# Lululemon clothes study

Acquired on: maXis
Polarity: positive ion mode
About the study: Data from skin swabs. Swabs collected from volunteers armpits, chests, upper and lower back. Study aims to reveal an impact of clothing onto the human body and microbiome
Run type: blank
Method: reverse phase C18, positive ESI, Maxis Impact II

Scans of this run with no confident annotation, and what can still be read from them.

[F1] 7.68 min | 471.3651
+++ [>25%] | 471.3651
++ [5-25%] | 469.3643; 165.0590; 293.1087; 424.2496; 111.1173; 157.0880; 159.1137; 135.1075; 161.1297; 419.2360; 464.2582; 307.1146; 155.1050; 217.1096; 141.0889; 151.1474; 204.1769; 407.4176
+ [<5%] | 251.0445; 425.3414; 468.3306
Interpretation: Best ion formula, uncertain: C25H52NaO6+. This ion alone may not settle the call.

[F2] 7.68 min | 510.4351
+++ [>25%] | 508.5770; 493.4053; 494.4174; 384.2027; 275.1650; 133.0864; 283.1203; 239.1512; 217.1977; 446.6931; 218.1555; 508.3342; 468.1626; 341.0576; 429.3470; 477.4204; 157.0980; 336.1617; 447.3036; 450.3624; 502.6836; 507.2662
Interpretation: The ion is C27H60NO7+. This scan alone may not settle the call.

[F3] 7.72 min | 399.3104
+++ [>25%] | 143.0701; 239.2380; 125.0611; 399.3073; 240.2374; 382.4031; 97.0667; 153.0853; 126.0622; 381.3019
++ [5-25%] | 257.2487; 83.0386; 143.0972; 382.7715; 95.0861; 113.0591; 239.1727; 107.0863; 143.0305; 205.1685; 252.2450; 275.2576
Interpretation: Best ion formula, uncertain: C23H43O5+.
